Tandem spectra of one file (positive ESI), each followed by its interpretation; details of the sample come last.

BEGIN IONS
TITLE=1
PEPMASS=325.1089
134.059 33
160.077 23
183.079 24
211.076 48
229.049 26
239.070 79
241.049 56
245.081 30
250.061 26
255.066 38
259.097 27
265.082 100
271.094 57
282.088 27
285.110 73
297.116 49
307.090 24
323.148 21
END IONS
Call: Best ion formula, uncertain: C19H17O5+. This scan alone may not settle the call. Retention time: 3.5 min.

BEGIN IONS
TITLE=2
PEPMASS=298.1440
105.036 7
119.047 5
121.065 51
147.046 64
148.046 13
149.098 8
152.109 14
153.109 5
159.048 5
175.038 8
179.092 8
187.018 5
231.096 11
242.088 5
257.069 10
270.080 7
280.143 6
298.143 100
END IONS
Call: Best ion formula, uncertain: C18H20NO3+. Retention time: 3.5 min.

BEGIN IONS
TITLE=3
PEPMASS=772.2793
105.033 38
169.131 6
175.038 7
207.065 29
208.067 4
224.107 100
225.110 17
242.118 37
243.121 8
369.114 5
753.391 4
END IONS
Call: Best ion formula, uncertain: C38H46NO16+. Retention time: 3.6 min.
Peak assignments: 105.033 C7H5O+; 207.065 C11H11O4+; 224.107 C15H14NO+; 242.118 C15H16NO2+

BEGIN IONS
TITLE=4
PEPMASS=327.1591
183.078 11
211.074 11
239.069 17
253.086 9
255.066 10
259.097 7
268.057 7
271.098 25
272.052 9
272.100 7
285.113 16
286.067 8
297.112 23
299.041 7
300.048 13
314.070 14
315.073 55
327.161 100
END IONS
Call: Ion C20H23O4+, likely [M+H]+ of C20H22O4; structure open. Retention time: 3.3 min.

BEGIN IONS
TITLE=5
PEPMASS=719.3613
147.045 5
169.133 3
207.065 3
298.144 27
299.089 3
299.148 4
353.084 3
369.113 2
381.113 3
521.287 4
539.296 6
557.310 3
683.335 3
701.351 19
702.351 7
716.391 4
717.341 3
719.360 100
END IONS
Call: Ion formula C36H56NaO13+; adduct and structure open. Retention time: 3.5 min.

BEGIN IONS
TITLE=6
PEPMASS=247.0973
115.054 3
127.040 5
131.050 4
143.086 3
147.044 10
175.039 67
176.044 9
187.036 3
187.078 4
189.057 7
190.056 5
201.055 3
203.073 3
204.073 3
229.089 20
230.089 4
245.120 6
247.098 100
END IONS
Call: Tentative formulas, best first: C14H15O4+ 0.52. The first would be C14H14O4 as [M+H]+. Under C14H15O4+: main product ions: 201.055 C12H9O3+, 175.039 C10H7O3+, 147.044 C9H7O2+, 143.086 C11H11+, 115.054 C9H7+. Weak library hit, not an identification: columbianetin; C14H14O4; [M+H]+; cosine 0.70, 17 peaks. Retention time: 3.3 min.

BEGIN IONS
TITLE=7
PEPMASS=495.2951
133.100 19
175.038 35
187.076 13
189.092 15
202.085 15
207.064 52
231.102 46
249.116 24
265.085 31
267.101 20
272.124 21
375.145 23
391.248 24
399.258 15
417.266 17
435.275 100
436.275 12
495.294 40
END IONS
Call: Best ion formula, uncertain: C27H43O8+. This scan alone may not settle the call. Retention time: 3.4 min.
Peak assignments: 133.100 C10H13+; 175.038 C10H7O3+; 187.076 C12H11O2+; 231.102 C14H15O3+; 265.085 C17H13O3+; 267.101 C17H15O3+; 272.124 C13H20O6+•; 391.248 C23H35O5+; 435.275 C25H39O6+ (C2H4O2 lost); 495.294 C27H43O8+ (precursor)

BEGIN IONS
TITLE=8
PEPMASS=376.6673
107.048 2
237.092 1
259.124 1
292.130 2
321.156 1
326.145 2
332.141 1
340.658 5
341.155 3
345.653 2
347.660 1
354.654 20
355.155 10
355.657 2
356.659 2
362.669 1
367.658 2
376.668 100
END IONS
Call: Reads as inorganic or metal-containing ion. This scan alone may not settle the call. Retention time: 3.6 min.

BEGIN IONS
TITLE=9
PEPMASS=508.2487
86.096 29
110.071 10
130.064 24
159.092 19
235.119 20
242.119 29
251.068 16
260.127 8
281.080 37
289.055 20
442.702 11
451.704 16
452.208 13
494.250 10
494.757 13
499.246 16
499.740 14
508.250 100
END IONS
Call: Fragments with one fitting formula: 110.071 C5H8N3+, 86.096 C5H12N+. Retention time: 3.3 min.

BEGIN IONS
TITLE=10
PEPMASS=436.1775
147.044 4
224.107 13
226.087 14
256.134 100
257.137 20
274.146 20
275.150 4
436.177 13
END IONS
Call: Best ion formula, uncertain: C25H26NO6+. This scan alone may not settle the call. Retention time: 3.4 min.

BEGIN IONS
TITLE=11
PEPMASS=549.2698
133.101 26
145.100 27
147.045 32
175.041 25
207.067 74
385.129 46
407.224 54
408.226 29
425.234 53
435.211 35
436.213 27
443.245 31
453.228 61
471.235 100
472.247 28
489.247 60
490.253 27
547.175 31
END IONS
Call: Ion formula C29H41O10+; adduct and structure open. This scan alone may not settle the call. Retention time: 3.3 min.

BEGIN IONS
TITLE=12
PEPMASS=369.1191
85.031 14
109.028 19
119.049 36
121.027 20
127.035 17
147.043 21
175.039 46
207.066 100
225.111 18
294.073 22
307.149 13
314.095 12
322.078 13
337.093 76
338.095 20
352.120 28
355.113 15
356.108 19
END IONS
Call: Ion formula C17H21O9+; adduct and structure open. This scan alone may not settle the call. Retention time: 3.4 min.

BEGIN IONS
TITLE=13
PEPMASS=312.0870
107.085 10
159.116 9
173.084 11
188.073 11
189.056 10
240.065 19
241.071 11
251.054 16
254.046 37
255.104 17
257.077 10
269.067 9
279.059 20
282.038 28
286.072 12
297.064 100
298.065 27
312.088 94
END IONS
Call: Ion C17H14NO5+, likely [M+H]+ of C17H13NO5; structure open. Retention time: 3.3 min.
Structure candidates for C17H13NO5 [M+H]+, most likely first: 0.15 Furoparadine, COc1c(O)ccc2c(=O)c3c(O)cc4occc4c3n(C)c12; 0.85 something else
Peak assignments: 173.084 C11H11NO+•; 240.065 C14H10NO3+ (C3H4O2 lost); 282.038 C15H8NO5+ (C2H6 lost); 286.072 C15H12NO5+ (C2H2 lost); 297.064 C16H11NO5+•; 312.088 C17H14NO5+ (precursor)

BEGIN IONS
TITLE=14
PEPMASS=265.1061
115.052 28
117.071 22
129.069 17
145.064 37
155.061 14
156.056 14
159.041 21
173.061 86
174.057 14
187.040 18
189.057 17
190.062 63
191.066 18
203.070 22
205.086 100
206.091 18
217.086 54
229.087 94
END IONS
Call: Ion formula C14H17O5+; adduct and structure open. This scan alone may not settle the call. Retention time: 3.5 min.
Peak assignments: 129.069 C10H9+; 145.064 C10H9O+; 173.061 C11H9O2+ (C3H8O3 lost); 187.040 C11H7O3+ (C3H10O2 lost); 190.062 C11H10O3+•; 203.070 C12H11O3+ (C2H6O2 lost); 205.086 C12H13O3+ (C2H4O2 lost); 217.086 C13H13O3+ (CH4O2 lost); 229.087 C14H13O3+ (2 H2O lost)

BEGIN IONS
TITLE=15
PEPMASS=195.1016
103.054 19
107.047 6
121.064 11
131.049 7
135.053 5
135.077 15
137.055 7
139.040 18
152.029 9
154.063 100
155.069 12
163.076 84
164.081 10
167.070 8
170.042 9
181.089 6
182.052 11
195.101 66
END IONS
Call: Tentatively Methoxyeugenol, C=CCc1cc(OC)c(O)c(OC)c1 (C11H14O3, [M+H]+). This scan alone may not settle the call. Retention time: 3.2 min.
Structure candidates for C11H14O3 [M+H]+, most likely first: 0.53 Methoxyeugenol, C=CCc1cc(OC)c(O)c(OC)c1; 0.07 C=CCc1cc(O)c(OC)c(OC)c1; 0.05 2,6-Dimethoxy-4-(1-propenyl)phenol, CC=Cc1cc(OC)c(O)c(OC)c1; 0.35 something else
Peak assignments: 103.054 C8H7+ (C3H8O3 lost); 121.064 C8H9O+ (C3H6O2 lost); 131.049 C9H7O+ (C2H8O2 lost); 139.040 C7H7O3+ (C4H8 lost); 154.063 C8H10O3+•; 163.076 C10H11O2+ (CH4O lost); 167.070 C9H11O3+ (C2H4 lost); 195.101 C11H15O3+ (precursor)

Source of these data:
Species: Citrus sinensis
Mass spectrometer: maXis 4G
Preparation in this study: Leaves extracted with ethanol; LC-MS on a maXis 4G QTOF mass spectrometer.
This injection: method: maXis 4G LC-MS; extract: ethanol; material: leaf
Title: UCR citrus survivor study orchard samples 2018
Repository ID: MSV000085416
